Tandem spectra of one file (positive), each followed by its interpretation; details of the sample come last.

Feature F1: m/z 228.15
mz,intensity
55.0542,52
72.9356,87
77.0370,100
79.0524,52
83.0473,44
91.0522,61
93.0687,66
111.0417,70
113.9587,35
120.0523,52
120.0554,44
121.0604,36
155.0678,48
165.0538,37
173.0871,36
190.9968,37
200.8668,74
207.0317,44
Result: Fragments with one fitting formula: 120.0554 C6H6N3+, 55.0542 C4H7+. Retention time: 0.5 min.

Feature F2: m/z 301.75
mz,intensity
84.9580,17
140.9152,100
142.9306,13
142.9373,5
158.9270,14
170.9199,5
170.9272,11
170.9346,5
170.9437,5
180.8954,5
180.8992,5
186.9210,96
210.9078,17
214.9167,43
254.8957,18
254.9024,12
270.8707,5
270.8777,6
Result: Likely inorganic or metal-containing ion. Retention time: 1.4 min.

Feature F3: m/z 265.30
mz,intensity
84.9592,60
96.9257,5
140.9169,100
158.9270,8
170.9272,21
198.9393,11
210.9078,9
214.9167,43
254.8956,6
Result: Likely inorganic or metal-containing ion. Retention time: 1.4 min.

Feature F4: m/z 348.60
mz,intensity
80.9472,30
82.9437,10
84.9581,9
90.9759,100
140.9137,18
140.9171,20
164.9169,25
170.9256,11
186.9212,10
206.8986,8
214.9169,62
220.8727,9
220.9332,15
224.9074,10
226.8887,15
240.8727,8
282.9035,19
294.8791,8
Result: Likely inorganic or metal-containing ion. Retention time: 1.7 min.

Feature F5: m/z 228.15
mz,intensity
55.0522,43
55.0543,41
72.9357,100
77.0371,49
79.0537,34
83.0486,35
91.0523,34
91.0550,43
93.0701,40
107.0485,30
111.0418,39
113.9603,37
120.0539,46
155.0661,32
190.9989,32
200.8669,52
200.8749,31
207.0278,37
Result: Fragments with one fitting formula: 93.0701 C7H9+, 55.0543 C4H7+. Retention time: 1.0 min.

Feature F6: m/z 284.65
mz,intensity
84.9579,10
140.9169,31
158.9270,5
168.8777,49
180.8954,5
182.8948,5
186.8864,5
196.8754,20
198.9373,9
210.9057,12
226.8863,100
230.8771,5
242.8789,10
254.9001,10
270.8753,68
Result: Likely inorganic or metal-containing ion. Retention time: 1.4 min.

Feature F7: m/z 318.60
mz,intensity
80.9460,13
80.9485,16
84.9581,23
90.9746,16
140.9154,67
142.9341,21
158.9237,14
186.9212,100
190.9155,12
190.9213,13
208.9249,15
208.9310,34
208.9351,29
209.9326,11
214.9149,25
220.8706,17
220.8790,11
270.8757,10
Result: Likely inorganic or metal-containing ion. Retention time: 1.7 min.

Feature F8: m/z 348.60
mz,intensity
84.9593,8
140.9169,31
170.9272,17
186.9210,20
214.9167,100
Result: Likely inorganic or metal-containing ion. Retention time: 1.3 min.

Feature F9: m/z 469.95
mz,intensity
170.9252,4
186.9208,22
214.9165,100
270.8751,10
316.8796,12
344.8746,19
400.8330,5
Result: Likely inorganic or metal-containing ion. Retention time: 1.3 min.

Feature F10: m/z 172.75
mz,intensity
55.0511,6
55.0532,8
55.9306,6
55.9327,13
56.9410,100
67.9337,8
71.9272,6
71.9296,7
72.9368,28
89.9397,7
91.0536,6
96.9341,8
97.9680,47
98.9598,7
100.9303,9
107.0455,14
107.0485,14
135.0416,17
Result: Likely inorganic or metal-containing ion. Retention time: 0.4 min.

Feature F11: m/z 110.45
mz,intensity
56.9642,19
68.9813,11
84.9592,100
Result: Likely inorganic or metal-containing ion. Retention time: 1.5 min.

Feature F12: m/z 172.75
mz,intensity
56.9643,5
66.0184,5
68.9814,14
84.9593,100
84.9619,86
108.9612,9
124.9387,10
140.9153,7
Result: Likely inorganic or metal-containing ion. Retention time: 1.5 min.

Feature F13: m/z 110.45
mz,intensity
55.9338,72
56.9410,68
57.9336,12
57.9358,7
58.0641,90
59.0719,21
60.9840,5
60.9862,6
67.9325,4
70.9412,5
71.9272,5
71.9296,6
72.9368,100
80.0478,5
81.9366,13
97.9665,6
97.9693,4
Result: Likely inorganic or metal-containing ion. A better scan would help confirm this. Retention time: 1.1 min.

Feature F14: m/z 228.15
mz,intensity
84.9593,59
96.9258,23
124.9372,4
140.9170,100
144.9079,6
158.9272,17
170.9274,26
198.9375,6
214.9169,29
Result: Likely inorganic or metal-containing ion. Retention time: 1.5 min.

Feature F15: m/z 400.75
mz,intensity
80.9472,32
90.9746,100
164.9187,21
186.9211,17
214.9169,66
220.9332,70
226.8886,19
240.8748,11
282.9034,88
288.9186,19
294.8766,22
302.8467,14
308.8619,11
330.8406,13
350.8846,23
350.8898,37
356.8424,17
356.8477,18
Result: Likely inorganic or metal-containing ion. Retention time: 1.7 min.

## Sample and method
Species named by the depositors: Water
Sample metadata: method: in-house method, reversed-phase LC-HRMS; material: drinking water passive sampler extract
